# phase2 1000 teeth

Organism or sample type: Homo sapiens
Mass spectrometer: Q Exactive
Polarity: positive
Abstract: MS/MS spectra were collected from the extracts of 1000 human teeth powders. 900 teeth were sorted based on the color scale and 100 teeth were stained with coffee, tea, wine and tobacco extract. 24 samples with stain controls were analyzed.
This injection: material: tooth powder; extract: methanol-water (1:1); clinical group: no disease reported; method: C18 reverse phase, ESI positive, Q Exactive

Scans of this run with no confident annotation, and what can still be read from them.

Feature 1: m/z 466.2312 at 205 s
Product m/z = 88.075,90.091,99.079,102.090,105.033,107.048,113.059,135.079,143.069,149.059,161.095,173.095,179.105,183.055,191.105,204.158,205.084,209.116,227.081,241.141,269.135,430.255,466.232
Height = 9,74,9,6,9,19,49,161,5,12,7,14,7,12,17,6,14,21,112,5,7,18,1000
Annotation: Tentative composition C25H37ClNO5+.
Peak formulas, by exact mass: 466.232 = precursor; 430.255 = C25H36NO5+ loss of HCl; 269.135 = C14H21O5+; 227.081 = C12H16ClO2+; 209.116 = C12H17O3+; 205.084 = C12H13O3+; 191.105 = C12H15O2+; 183.055 = C10H12ClO+; 179.105 = C11H15O2+; 173.095 = C12H13O+; 161.095 = C11H13O+; 149.059 = C9H9O2+; 135.079 = C9H11O+; 113.059 = C6H9O2+; 107.048 = C7H7O+; 105.033 = C7H5O+; 99.079 = C6H11O+; 90.091 = C4H12NO+; 88.075 = C4H10NO+

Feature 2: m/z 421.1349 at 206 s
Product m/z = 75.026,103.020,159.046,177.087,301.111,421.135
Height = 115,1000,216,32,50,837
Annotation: Ranked ion formulas (unconfirmed): C15H25N4O8S+, score 0.19.

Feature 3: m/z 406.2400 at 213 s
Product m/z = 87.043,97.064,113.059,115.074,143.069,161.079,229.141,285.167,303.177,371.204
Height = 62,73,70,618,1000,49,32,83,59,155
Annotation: Tentative composition C19H36NO8+.
Peak formulas, by exact mass: 371.204 = C19H31O7+ loss of H2O + NH3; 303.177 = C15H27O6+; 285.167 = C15H25O5+; 161.079 = C7H13O4+; 143.069 = C7H11O3+; 115.074 = C6H11O2+; 113.059 = C6H9O2+; 97.064 = C6H9O+; 87.043 = C4H7O2+
